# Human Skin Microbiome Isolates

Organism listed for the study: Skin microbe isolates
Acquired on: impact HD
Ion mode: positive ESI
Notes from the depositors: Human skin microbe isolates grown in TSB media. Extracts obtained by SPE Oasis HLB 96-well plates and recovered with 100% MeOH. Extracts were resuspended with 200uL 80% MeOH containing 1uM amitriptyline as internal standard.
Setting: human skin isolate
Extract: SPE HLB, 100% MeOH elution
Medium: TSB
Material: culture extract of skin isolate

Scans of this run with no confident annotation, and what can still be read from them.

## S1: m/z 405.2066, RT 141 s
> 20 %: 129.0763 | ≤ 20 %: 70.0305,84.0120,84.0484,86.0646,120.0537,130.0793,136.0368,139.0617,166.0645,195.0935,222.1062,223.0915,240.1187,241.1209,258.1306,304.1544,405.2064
Reads as magnesium adduct ion (MgC14H34N2O8Na+).

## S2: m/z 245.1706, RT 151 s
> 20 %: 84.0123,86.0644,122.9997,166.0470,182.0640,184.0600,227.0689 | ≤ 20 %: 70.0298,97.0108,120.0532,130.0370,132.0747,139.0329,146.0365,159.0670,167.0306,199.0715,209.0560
Unassigned.

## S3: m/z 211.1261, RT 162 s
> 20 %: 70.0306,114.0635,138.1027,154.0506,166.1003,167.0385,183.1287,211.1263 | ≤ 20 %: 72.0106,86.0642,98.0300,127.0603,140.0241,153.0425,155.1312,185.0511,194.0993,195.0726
Neutral losses: NH3 to 194.0993.

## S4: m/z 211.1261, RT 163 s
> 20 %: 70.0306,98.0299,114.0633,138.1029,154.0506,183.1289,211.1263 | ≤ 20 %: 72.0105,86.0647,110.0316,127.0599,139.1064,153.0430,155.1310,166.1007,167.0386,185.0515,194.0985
Neutral losses: NH3 to 194.0985.

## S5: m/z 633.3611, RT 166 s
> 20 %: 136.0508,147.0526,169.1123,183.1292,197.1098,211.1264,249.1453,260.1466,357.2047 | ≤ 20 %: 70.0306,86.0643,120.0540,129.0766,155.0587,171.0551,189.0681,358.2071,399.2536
No confident match or formula.

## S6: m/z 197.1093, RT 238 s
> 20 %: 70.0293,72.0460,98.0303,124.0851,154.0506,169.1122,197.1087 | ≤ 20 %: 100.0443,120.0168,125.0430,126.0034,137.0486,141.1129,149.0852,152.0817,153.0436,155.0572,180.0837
Unknown.

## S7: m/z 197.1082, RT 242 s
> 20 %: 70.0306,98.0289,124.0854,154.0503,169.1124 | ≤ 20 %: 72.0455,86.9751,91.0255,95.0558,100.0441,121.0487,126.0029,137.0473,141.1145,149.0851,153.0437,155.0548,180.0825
Neutral losses: CO to 169.1124.

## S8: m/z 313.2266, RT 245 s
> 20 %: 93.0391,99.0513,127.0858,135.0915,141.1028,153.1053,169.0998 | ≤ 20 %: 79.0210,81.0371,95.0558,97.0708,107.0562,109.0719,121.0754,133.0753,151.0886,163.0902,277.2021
By mass alone: 141.1028 C7H13N2O+, 135.0915 C8H11N2+.

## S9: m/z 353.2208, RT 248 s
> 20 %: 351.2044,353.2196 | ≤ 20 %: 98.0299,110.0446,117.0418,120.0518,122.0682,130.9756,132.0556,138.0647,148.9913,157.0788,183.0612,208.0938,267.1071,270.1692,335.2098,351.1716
Neutral losses: H2O to 335.2098. By mass alone: 132.0556 C7H6N3+.

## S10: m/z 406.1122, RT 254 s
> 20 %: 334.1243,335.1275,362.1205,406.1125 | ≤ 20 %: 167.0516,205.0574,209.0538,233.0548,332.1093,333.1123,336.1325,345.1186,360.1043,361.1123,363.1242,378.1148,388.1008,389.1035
Neutral losses: CO2 to 362.1205.

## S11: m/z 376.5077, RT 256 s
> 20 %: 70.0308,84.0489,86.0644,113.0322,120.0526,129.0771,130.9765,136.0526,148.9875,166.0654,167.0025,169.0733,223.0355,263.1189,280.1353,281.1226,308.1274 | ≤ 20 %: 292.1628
Reads as inorganic or metal-containing ion. This scan alone may not settle the call.

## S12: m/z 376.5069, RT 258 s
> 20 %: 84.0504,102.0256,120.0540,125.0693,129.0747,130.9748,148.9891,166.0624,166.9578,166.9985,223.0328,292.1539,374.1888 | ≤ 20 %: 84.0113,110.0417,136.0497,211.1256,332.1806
Reads as inorganic or metal-containing ion. This scan alone may not settle the call.

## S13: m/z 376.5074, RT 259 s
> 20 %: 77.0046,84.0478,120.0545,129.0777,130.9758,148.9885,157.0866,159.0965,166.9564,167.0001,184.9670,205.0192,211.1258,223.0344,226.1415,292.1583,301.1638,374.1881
Reads as inorganic or metal-containing ion. This scan alone may not settle the call.

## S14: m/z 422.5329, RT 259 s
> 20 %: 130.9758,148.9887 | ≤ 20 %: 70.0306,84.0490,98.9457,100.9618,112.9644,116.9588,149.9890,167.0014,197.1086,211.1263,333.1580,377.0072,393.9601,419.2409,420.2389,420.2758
Reads as inorganic or metal-containing ion.

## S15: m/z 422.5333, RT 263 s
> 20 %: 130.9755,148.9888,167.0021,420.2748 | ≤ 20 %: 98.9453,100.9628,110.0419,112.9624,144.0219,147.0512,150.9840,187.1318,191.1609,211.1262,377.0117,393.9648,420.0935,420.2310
Reads as inorganic or metal-containing ion.

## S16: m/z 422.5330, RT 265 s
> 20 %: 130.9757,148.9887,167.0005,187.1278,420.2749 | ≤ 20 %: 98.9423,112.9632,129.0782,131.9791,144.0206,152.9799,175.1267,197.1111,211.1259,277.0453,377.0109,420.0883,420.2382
Reads as inorganic or metal-containing ion.

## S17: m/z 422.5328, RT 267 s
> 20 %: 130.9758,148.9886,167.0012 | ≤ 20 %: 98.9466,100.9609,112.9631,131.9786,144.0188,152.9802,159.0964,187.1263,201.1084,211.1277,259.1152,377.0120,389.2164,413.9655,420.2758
Reads as inorganic or metal-containing ion.

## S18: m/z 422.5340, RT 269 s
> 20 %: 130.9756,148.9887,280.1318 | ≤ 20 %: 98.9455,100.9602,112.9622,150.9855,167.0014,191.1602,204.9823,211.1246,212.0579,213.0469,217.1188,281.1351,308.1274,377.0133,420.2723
Reads as inorganic or metal-containing ion. This scan alone may not settle the call.

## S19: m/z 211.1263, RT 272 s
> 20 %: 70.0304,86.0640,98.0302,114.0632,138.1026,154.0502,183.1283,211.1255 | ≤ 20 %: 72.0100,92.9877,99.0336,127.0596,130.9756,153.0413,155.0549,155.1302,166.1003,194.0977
Unknown.

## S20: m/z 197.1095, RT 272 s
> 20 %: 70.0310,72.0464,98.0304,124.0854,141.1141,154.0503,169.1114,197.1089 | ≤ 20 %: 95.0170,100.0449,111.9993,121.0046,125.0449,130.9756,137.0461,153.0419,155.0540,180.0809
Unknown.

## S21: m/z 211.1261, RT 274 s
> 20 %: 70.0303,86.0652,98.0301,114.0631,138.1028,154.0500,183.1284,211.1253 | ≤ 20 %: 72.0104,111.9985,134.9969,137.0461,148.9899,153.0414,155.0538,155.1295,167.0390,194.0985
Unknown.

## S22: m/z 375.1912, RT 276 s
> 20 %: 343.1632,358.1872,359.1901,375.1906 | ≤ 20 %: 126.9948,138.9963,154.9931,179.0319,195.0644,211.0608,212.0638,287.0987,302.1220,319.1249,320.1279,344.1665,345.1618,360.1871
Tentative composition C20H27N2O5+. Another ion of the same compound would help confirm this.

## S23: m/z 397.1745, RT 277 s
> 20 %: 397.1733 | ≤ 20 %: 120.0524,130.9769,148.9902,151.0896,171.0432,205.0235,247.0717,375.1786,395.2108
Tentative composition C20H26N2NaO5+. This scan alone may not settle the call.

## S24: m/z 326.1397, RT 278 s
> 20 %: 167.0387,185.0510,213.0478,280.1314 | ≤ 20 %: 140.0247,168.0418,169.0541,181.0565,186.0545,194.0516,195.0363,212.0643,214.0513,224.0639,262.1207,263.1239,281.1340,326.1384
Tentative composition C19H20NO4+. Much of the strong signal is not assigned to this ion.

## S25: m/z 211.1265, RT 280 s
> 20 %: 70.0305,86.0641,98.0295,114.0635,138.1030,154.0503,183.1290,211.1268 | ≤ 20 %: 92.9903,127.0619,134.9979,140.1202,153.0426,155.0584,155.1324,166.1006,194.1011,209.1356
Unknown.
